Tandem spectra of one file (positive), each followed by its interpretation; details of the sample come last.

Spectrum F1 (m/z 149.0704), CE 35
[51.9433, 21.1]; [55.0175, 21.7] <C3H3O+>; [65.0382, 67.2] <C5H5+>; [90.0250, 19.7]; [105.0327, 23.2] <C7H5O+>; [108.0438, 82.1] <C6H6NO+>; [121.0278, 34.2]; [126.0543, 100.0]
[149.0701, 33.6] <precursor>
Annotation: Tentative composition C8H9N2O+. The spectrum may be mixed. It comes off at 868 s.

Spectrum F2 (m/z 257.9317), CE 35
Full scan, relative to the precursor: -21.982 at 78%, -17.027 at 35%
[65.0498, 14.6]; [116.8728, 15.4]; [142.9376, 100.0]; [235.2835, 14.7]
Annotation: Likely inorganic or metal-containing ion. It comes off at 757 s.

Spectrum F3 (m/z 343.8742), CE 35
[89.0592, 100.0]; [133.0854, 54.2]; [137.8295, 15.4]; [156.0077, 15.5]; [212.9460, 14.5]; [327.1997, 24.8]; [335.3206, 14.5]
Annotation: Unknown. The spectrum may be mixed. It comes off at 813 s.

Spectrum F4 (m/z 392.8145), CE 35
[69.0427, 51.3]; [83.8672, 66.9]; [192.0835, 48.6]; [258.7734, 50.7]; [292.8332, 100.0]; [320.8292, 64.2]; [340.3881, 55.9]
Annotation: Likely inorganic or metal-containing ion. It comes off at 725 s.

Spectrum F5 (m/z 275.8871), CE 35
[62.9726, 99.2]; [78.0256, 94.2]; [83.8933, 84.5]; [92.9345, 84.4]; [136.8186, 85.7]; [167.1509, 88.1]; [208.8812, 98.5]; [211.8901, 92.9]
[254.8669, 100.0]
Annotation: Likely inorganic or metal-containing ion. It comes off at 732 s.

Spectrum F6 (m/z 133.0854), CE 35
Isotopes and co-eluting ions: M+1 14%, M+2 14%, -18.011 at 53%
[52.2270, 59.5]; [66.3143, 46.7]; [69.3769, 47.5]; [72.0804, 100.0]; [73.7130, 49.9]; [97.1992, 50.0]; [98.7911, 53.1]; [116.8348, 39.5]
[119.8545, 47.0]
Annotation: Composition C6H13O3+; not identified further. This scan alone may not settle the call. Much of the strong signal is not assigned to this ion. It comes off at 816 s.

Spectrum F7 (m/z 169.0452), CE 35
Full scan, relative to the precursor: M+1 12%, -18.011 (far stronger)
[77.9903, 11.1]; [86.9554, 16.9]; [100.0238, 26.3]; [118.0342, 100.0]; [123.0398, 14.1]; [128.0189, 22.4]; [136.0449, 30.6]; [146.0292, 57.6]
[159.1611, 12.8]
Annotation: Reads as magnesium adduct ion (MgC5H9N2O3+). It comes off at 781 s.

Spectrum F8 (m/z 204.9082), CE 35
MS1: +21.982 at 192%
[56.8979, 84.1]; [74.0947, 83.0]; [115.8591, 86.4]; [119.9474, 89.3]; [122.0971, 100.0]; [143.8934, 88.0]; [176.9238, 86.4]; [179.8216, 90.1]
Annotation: Likely inorganic or metal-containing ion. It comes off at 867 s.

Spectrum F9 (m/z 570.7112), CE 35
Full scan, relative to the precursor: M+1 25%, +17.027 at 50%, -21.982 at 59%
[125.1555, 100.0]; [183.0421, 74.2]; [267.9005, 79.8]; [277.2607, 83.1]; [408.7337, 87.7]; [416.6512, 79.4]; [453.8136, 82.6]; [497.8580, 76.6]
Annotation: Likely inorganic or metal-containing ion. It comes off at 724 s.

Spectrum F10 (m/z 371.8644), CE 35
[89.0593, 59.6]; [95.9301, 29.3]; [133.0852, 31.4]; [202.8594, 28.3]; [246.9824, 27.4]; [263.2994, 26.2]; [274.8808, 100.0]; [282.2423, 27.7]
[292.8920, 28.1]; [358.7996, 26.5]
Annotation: Unassigned. The spectrum may be mixed. It comes off at 768 s.

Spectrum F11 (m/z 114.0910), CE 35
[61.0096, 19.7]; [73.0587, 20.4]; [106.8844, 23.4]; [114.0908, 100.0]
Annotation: Tentative composition C6H12NO+. The spectrum may be mixed. It comes off at 786 s.

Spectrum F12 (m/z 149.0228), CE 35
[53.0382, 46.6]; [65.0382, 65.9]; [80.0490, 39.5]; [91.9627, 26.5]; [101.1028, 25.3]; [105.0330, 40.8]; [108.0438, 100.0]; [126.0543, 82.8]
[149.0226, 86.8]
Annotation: Composition C8H5O3+; not identified further. Much of the strong signal is not assigned to this ion. The spectrum may be mixed. It comes off at 699 s.

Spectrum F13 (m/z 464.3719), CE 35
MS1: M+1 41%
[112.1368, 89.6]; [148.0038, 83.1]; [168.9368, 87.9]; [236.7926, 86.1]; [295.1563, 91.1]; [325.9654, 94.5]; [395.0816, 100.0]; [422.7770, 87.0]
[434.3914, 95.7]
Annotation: Tentative composition C28H50NO4+. Much of the strong signal is not assigned to this ion. It comes off at 771 s.

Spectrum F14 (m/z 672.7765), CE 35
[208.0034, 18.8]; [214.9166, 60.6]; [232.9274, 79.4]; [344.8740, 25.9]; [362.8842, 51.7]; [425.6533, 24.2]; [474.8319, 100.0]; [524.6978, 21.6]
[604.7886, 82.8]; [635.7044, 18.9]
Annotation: Likely inorganic or metal-containing ion. It comes off at 825 s.

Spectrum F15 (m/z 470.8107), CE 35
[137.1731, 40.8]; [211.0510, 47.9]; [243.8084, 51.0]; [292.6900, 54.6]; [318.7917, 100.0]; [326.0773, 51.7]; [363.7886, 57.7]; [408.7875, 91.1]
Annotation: Likely inorganic or metal-containing ion. The spectrum may be mixed. It comes off at 724 s.

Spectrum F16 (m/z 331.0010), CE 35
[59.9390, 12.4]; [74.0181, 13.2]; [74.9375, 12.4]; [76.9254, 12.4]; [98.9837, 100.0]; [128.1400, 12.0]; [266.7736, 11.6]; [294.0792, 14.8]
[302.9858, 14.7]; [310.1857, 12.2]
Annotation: Likely inorganic or metal-containing ion. It comes off at 781 s.

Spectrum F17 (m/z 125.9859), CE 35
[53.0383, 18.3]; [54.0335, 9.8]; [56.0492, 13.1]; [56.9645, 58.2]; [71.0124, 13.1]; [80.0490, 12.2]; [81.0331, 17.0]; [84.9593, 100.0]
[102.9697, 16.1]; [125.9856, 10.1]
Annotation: Reads as calcium adduct ion (CaC3H4NO2+). The spectrum may be mixed. It comes off at 738 s.

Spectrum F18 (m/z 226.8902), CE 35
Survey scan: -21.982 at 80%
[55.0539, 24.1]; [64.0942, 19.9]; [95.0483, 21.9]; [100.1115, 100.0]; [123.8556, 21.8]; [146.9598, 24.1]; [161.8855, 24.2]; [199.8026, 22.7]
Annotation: Not annotated. It comes off at 873 s.

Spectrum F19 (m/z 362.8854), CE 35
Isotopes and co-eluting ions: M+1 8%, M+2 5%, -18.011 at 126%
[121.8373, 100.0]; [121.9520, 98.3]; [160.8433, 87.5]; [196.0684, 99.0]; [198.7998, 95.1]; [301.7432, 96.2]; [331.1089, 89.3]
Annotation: Likely inorganic or metal-containing ion. It comes off at 833 s.

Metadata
Organism: Homo sapiens
Acquired on: Obitrap ID-X Tribrid
Run details: decomposition stage: Skeletonised; clinical group: deceased body donor; method: HILIC, positive ESI, metabolomics; time: 834 days post-mortem; material: tibial bone
Dataset: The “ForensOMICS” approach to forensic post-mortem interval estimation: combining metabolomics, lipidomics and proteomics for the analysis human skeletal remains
